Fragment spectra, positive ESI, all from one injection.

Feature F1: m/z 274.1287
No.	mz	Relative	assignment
1	84.0446	198	C4H6NO+ (C8H14O5 lost)
2	86.0965	116	C5H12N+ (C7H8O6 lost)
3	88.0759	1000	C4H10NO+ (C8H10O5 lost)
4	139.0390	158	C7H7O3+ (C5H13NO3 lost)
5	151.0394	125
6	167.0342	217
7	182.0812	114	C9H12NO3+ (C3H8O3 lost)
8	183.0661	261	C9H11O4+ (C3H9NO2 lost)
9	212.0562	126	C9H10NO5+ (C3H10O lost)
10	224.0933	133
11	228.1235	150	C11H18NO4+ (CH2O2 lost)
12	238.1081	145	C12H16NO4+ (2 H2O lost)
13	239.0916	155	C12H15O5+ (H2O + NH3 lost)
14	256.1158	392
Annotation: Ion C12H20NO6+, likely [M+H]+ of C12H19NO6; structure open. Confidence 0.83. Retention 118 s.

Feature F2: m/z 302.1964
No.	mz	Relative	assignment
1	81.0700	69	C6H9+
2	84.0811	46	C5H10N+
3	86.0966	76	C5H12N+
4	102.0914	1000	C5H12NO+
5	112.0871	21
6	123.1169	260	C9H15+ (C6H13NO5 lost)
7	128.1072	42	C7H14NO+ (C8H14O4 lost)
8	185.1647	53
9	228.1396	21
10	242.1382	25
11	284.1234	92
12	285.1937	30
13	302.1968	649	C15H28NO5+ (precursor)
Annotation: [M+H]+ of C15H27NO5; best candidate, uncertain: CC1(C)CC(OC(=O)CCC(=O)O)CC(C)(C)N1CCO. Confidence 0.53. Retention 120 s.
Ranked candidates for C15H27NO5 [M+H]+: CC1(C)CC(OC(=O)CCC(=O)O)CC(C)(C)N1CCO 0.53; CC1(C)CC(O)CC(C)(C)N1CCOC(=O)CCC(=O)O 0.07; CCON1C(C)(C)CC(OC(=O)CCC(=O)O)CC1(C)C 0.03; something else 0.37

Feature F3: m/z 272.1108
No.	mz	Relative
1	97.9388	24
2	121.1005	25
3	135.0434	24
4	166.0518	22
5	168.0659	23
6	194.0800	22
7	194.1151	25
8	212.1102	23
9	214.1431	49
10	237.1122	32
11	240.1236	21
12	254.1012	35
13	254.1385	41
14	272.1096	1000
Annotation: The ion is C10H19NNaO6+. This ion alone may not settle the call. Retention 121 s.

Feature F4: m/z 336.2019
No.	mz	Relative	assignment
1	99.0443	43	C5H7O2+
2	144.1022	99	C7H14NO2+ (C8H16O5 lost)
3	162.1127	1000	C7H16NO3+ (C8H14O4 lost)
4	176.1286	29
5	208.1327	22
6	304.1758	306	C14H26NO6+ (CH4O lost)
7	318.1741	20
8	319.1303	21
9	336.2048	459	C15H30NO7+ (precursor)
Annotation: Ion C15H30NO7+, likely [M+H]+ of C15H29NO7; structure open. Confidence 0.73. Retention 123 s.

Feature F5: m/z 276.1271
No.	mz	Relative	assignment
1	85.0287	1000	C4H5O2+ (C8H17NO2S lost)
2	87.0266	31
3	115.0214	203	C5H7OS+ (C7H15NO3 lost)
4	144.1021	31
5	217.0534	131	C9H13O4S+ (C3H9N lost)
6	276.1258	806	C12H22NO4S+ (precursor)
Annotation: Tentative composition C12H22NO4S+. Confidence 0.88. Retention 124 s.

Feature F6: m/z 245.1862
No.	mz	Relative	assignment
1	79.0545	28
2	96.0810	81	C6H10N+ (C6H15NO3 lost)
3	97.0647	27
4	110.0601	25
5	114.0915	778	C6H12NO+ (*C(=O)CCCCCN)
6	115.0758	23
7	126.0549	26
8	128.0707	21
9	132.1020	228	C6H14NO2+ (*NCCCCCC(=O)O)
10	170.0812	46
11	217.1338	39
12	227.1752	142	C12H23N2O2+ (H2O lost)
13	228.1597	825	C12H22NO3+ (NH3 lost)
14	245.1862	1000	C12H25N2O3+ (precursor)
Annotation: Likely N-(6-aminohexanoyl)-6-aminohexanoic acid, NCCCCCC(=O)NCCCCCC(=O)O (C12H24N2O3, [M+H]+). Confidence 0.74. Retention 126 s.
Ranked candidates for C12H24N2O3 [M+H]+: N-(6-aminohexanoyl)-6-aminohexanoic acid, NCCCCCC(=O)NCCCCCC(=O)O 0.74; something else 0.26

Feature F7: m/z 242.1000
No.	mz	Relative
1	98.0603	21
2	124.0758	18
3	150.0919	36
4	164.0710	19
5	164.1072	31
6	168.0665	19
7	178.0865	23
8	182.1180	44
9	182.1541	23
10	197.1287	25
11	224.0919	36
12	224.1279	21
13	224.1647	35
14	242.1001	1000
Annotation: The ion is C9H17NNaO5+. This ion alone may not settle the call. Retention 128 s.

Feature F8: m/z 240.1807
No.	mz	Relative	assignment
1	89.0599	419	C4H9O2+ (C6H17NO3 lost)
2	95.0493	55	C6H7O+ (C4H19NO4 lost)
3	99.0443	56	C5H7O2+ (C5H19NO3 lost)
4	113.0598	54	C6H9O2+ (C4H17NO3 lost)
5	127.0755	96	C7H11O2+ (C3H15NO3 lost)
6	133.0860	308
7	151.0965	55	C6H15O4+ (C4H11NO lost)
8	159.0658	80
9	173.0811	151
10	177.1120	73	C8H17O4+ (C2H9NO lost)
11	182.1542	315
12	195.1230	1000	C8H19O5+ (C2H7N lost)
13	204.1388	86
14	222.1488	137
Annotation: Tentative composition C10H26NO5+. This spectrum alone may not be enough to confirm it. Confidence 0.78. Retention 128 s.

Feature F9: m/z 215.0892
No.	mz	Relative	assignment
1	81.0702	81	C6H9+ (C2H7NaO5 lost)
2	84.0446	88
3	95.0496	67	C6H7O+ (C2H9NaO4 lost)
4	95.0856	56	C7H11+ (CH5NaO5 lost)
5	104.0706	79
6	107.0857	56	C8H11+ (H5NaO5 lost)
7	109.0644	62	C7H9O+ (CH7NaO4 lost)
8	111.0439	54	C6H7O2+ (C2H9NaO3 lost)
9	119.0856	50
10	123.0804	73	C8H11O+ (H5NaO4 lost)
11	137.0594	48	C8H9O2+ (H7NaO3 lost)
12	137.0964	51
13	179.1076	48
14	215.0890	1000	C8H16NaO5+ (precursor)
Annotation: Tentative composition C8H16NaO5+. This spectrum alone may not be enough to confirm it. Confidence 0.73. Retention 130 s.

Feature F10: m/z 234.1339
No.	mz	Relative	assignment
1	83.0494	184	C5H7O+ (C5H13NO4 lost)
2	99.0443	362	C5H7O2+ (C5H13NO3 lost)
3	100.0757	163	C5H10NO+ (C5H10O4 lost)
4	110.0602	472	C6H8NO+ (C4H12O4 lost)
5	111.0441	378	C6H7O2+ (C4H13NO3 lost)
6	125.0599	321	C7H9O2+ (C3H11NO3 lost)
7	128.0707	1000	C6H10NO2+ (C4H10O3 lost)
8	142.0864	743	C7H12NO2+ (C3H8O3 lost)
9	143.0703	163	C7H11O3+ (C3H9NO2 lost)
10	152.0708	171	C8H10NO2+ (C2H10O3 lost)
11	160.0971	808	C7H14NO3+ (C3H6O2 lost)
12	170.0813	872	C8H12NO3+ (C2H8O2 lost)
13	184.0971	418	C9H14NO3+ (CH6O2 lost)
14	202.1075	761	C9H16NO4+ (CH4O lost)
Annotation: [M+H]+ of C10H19NO5; a weak lead is N-(4-hydroxy-2,5-dimethoxy-6-methyloxan-3-yl)acetamide, COC1OC(C)C(OC)C(O)C1NC(C)=O or something close to it. Confidence 0.50. Retention 131 s.

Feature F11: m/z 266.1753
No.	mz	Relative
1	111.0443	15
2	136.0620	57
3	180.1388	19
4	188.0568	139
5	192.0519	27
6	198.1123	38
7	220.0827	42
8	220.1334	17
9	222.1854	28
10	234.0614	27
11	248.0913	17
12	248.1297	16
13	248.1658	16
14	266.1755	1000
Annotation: Tentative composition C15H24NO3+. This spectrum alone may not be enough to confirm it. Retention 134 s.

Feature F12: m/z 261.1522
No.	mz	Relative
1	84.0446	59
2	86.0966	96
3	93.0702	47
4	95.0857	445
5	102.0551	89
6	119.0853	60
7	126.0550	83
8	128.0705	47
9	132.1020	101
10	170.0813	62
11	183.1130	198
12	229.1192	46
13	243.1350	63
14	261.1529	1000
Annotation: By mass alone: 132.1020 C6H14NO2+, 95.0857 C7H11+. No confident formula. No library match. Retention 135 s.

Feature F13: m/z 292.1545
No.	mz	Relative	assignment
1	83.0733	13
2	84.0811	15	C5H10N+
3	89.0602	18
4	96.0809	77	C6H10N+ (C10H12O4 lost)
5	119.0859	15	C9H11+ (C7H11NO4 lost)
6	195.1236	32
7	214.0882	13
8	228.1391	22	C15H18NO+ (CH2O2 + H2O lost)
9	246.1136	15	C14H16NO3+ (C2H6O lost)
10	256.1344	28	C16H18NO2+ (2 H2O lost)
11	274.1149	18
12	274.1444	190	C16H20NO3+ (H2O lost)
13	275.1421	12
14	292.1560	1000	C16H22NO4+ (precursor)
Annotation: Ion C16H22NO4+, likely [M+H]+ of C16H21NO4; structure open. Confidence 0.80. Retention 140 s.

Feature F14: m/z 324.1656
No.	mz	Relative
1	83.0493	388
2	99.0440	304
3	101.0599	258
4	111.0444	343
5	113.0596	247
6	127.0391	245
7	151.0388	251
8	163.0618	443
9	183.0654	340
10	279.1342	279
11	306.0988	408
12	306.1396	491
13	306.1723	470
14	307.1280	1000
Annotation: By mass alone: 113.0596 C6H9O2+, 111.0444 C6H7O2+, 101.0599 C5H9O2+, 99.0440 C5H7O2+, 83.0493 C5H7O+. No confident formula. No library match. Retention 170 s.

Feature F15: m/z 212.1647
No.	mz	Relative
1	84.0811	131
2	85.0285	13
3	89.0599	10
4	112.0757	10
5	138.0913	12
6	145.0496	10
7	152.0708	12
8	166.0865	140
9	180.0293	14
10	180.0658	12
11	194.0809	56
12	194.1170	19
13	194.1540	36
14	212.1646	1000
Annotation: Ion C12H22NO2+, likely [M+H]+ of C12H21NO2; structure open. Retention 172 s.

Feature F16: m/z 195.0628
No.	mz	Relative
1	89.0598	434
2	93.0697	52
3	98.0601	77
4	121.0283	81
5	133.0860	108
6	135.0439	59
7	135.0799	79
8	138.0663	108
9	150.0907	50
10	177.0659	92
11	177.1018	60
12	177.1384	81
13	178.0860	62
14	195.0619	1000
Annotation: Ion C8H12NaO4+, likely [M+Na]+ of C8H12O4; structure open. Retention 177 s.

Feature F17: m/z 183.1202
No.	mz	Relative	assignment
1	81.0702	61	C6H9+ (C5H10S lost)
2	87.0265	398	C4H7S+ (C7H12 lost)
3	93.0701	81	C7H9+ (C4H10S lost)
4	95.0494	44
5	95.0856	64	C7H11+ (C4H8S lost)
6	101.0421	107	C5H9S+ (C6H10 lost)
7	113.9638	241
8	123.0805	82
9	127.0577	522	C7H11S+ (C4H8 lost)
10	131.9742	56
11	137.0962	42
12	141.9586	51
13	165.0907	48
14	183.1207	1000	C11H19S+ (precursor)
Annotation: Tentative composition C11H19S+. Confidence 0.76. Retention 180 s.

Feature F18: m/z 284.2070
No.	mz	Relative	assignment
1	89.0599	576	C4H9O2+ (C8H21NO4 lost)
2	111.0441	59	C6H7O2+ (C6H23NO4 lost)
3	133.0861	535	C6H13O3+ (C6H17NO3 lost)
4	148.9421	63
5	151.0965	53	C6H15O4+ (C6H15NO2 lost)
6	177.1124	93
7	238.1080	61
8	239.1493	1000	C10H23O6+ (C2H7N lost)
9	248.1285	59
10	248.1647	84
11	266.1035	69
12	266.1432	121
13	266.1747	193
14	267.1349	97
Annotation: Ion C12H30NO6+, likely [M+NH4]+ of C12H26O6; structure open. Likely class: Organooxygen compounds. Confidence 0.90. Retention 180 s.
Ranked candidates for C12H26O6 [M+NH4]+: 3,6,9,12,15-Pentaoxaheptadecan-1-ol, CCOCCOCCOCCOCCOCCO 0.41; something else 0.59

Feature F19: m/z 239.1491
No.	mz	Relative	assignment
1	89.0599	1000	C4H9O2+ (*CCOCCO)
2	133.0861	493	C6H13O3+ (*CCOCCOCCO)
3	151.0968	39
4	153.0913	46	C9H13O2+ (CH10O4 lost)
5	177.1131	38
6	195.1227	21
7	216.0542	23
8	221.0949	30
9	221.1296	40
Annotation: Likely pentaethylene glycol, OCCOCCOCCOCCOCCO (C10H22O6, [M+H]+). Confidence 0.84. Retention 185 s.
Ranked candidates for C10H22O6 [M+H]+: pentaethylene glycol, OCCOCCOCCOCCOCCO 0.84; something else 0.16

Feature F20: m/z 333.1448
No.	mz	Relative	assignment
1	213.1031	18
2	241.0982	88	C14H13N2O2+ (C3H8O3 lost)
3	242.1042	59
4	255.1129	38	C15H15N2O2+ (C2H6O3 lost)
5	273.1235	50	C15H17N2O3+ (C2H4O2 lost)
6	283.1082	59	C16H15N2O3+ (CH6O2 lost)
7	287.1396	27
8	289.1559	17
9	298.0992	21
10	301.1187	679	C16H17N2O4+ (CH4O lost)
11	315.0994	16
12	315.1341	276	C17H19N2O4+ (H2O lost)
13	315.1676	22
14	333.1458	1000	C17H21N2O5+ (precursor)
Annotation: Ion C17H21N2O5+, likely [M+H]+ of C17H20N2O5; structure open. Confidence 0.87. Retention 186 s.

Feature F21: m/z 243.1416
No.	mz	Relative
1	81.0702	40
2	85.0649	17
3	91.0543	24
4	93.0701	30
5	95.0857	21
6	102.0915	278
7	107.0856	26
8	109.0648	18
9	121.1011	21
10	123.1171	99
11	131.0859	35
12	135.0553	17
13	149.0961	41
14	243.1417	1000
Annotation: By mass alone: 123.1171 C9H15+, 121.1011 C9H13+, 109.0648 C7H9O+, 107.0856 C8H11+, 102.0915 C5H12NO+, 95.0857 C7H11+, 93.0701 C7H9+, 85.0649 C5H9O+, 81.0702 C6H9+. No confident formula. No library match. Retention 187 s.

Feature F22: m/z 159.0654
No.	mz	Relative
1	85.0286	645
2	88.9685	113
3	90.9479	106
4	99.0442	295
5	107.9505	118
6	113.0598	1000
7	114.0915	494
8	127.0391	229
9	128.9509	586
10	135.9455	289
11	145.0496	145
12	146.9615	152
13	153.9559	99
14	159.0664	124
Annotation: Mass differences fit CH4O to 127.0391, CH2O2 to 113.0598, C2H4O2 to 99.0442. By mass alone: 145.0496 C6H9O4+, 127.0391 C6H7O3+, 113.0598 C6H9O2+, 99.0442 C5H7O2+, 85.0286 C4H5O2+. No confident formula. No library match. Retention 188 s.

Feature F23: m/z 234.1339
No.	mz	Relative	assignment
1	83.0494	187	C5H7O+ (C5H13NO4 lost)
2	86.0602	226	C4H8NO+ (C6H12O4 lost)
3	101.0599	138	C5H9O2+ (C5H11NO3 lost)
4	110.0602	813	C6H8NO+ (C4H12O4 lost)
5	111.0442	287	C6H7O2+ (C4H13NO3 lost)
6	114.0551	383	C5H8NO2+ (C5H12O3 lost)
7	116.0707	230	C5H10NO2+ (C5H10O3 lost)
8	128.0707	917	C6H10NO2+ (C4H10O3 lost)
9	136.0619	138
10	143.0705	227	C7H11O3+ (C3H9NO2 lost)
11	152.0708	468	C8H10NO2+ (C2H10O3 lost)
12	160.0970	225	C7H14NO3+ (C3H6O2 lost)
13	170.0812	289	C8H12NO3+ (C2H8O2 lost)
14	202.1075	1000	C9H16NO4+ (CH4O lost)
Annotation: [M+H]+ of C10H19NO5; a weak lead is N-(4-hydroxy-5,6-dimethoxy-2-methyloxan-3-yl)acetamide, COC1OC(C)C(NC(C)=O)C(O)C1OC or something close to it. Likely class: Organooxygen compounds. Confidence 0.51. Retention 189 s.

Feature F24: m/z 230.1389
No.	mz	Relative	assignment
1	101.0599	391	C5H9O2+ (C6H11NO2 lost)
2	111.0442	402	C6H7O2+ (C5H13NO2 lost)
3	124.0760	412	C7H10NO+ (C4H10O3 lost)
4	152.0708	379	C8H10NO2+ (C3H10O2 lost)
5	152.1069	413	C9H14NO+ (C2H6O3 lost)
6	166.0865	444	C9H12NO2+ (C2H8O2 lost)
7	170.0817	519	C8H12NO3+ (C3H8O lost)
8	180.1021	405	C10H14NO2+ (CH6O2 lost)
9	198.0768	387
10	198.1129	414	C10H16NO3+ (CH4O lost)
11	212.0922	553
12	212.1284	593	C11H18NO3+ (H2O lost)
13	213.0756	593
14	230.1384	1000	C11H20NO4+ (precursor)
Annotation: Ion C11H20NO4+, likely [M+H]+ of C11H19NO4; structure open. Confidence 0.73. Retention 190 s.

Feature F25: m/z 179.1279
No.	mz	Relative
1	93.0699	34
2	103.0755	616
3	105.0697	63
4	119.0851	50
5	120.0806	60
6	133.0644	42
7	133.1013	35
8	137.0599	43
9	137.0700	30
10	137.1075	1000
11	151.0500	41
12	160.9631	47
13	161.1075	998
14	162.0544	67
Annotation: Tentative composition C8H19O4+. Some main peaks are unassigned, so the spectrum may be mixed. Retention 190 s.

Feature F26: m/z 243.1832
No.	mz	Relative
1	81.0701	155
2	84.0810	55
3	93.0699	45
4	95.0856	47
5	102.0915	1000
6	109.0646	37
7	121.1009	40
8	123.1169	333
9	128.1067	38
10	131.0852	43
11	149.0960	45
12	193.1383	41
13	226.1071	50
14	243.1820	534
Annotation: By mass alone: 123.1169 C9H15+, 102.0915 C5H12NO+, 84.0810 C5H10N+, 81.0701 C6H9+. No confident formula. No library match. Retention 191 s.

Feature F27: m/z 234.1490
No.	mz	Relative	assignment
1	83.0494	56	C5H7O+ (C9H13NO lost)
2	86.0603	74	C4H8NO+ (C10H12O lost)
3	99.0443	56	C5H7O2+ (C9H13N lost)
4	110.0602	200	C6H8NO+ (C8H12O lost)
5	111.0443	74	C6H7O2+ (C8H13N lost)
6	114.0551	98	C5H8NO2+ (C9H12 lost)
7	116.0707	61	C5H10NO2+ (C9H10 lost)
8	128.0707	228	C6H10NO2+ (C8H10 lost)
9	152.0707	112	C8H10NO2+ (C6H10 lost)
10	160.0972	62
11	170.0812	63
12	202.1074	248
13	217.0710	61
14	234.1492	1000	C14H20NO2+ (precursor)
Annotation: The ion is C14H20NO2+. Confidence 0.99. Retention 192 s.

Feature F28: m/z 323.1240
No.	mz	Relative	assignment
1	123.0554	36	C6H7N2O+
2	166.0979	34
3	255.0768	66	C14H11N2O3+ (CH8O3 lost)
4	259.1109	35
5	261.1247	36
6	273.0872	89	C14H13N2O4+ (CH6O2 lost)
7	277.1186	60	C14H17N2O4+ (CH2O2 lost)
8	287.1029	292	C15H15N2O4+ (2 H2O lost)
9	291.0979	78	C14H15N2O5+ (CH4O lost)
10	291.1346	44
11	305.1134	316	C15H17N2O5+ (H2O lost)
12	305.1497	142
13	306.0990	32
14	323.1240	1000	C15H19N2O6+ (precursor)
Annotation: Ion C15H19N2O6+, likely [M+H]+ of C15H18N2O6; structure open. Confidence 0.88. Retention 193 s.

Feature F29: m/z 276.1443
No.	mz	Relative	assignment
1	85.0650	340	C5H9O+ (C7H13NO5 lost)
2	86.0965	301
3	97.0650	577	C6H9O+ (C6H13NO5 lost)
4	98.0602	322
5	113.0598	881	C6H9O2+ (C6H13NO4 lost)
6	125.0597	230	C7H9O2+ (C5H13NO4 lost)
7	131.0704	235	C6H11O3+ (C6H11NO3 lost)
8	181.0861	399	C10H13O3+ (C2H9NO3 lost)
9	184.0970	542	C9H14NO3+ (C3H8O3 lost)
10	205.0859	297	C12H13O3+ (H9NO3 lost)
11	223.0967	454	C12H15O4+ (2 H2O + NH3 lost)
12	241.1073	776	C12H17O5+ (H2O + NH3 lost)
13	258.1309	1000
14	259.1147	313
Annotation: The ion is C12H22NO6+. Confidence 0.99. Retention 194 s.

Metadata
Source given for the study: environmental samples
Run details: extract: PPL solid-phase extraction; material: algae extract 5% in marine DOM; method: laboratory 1
Data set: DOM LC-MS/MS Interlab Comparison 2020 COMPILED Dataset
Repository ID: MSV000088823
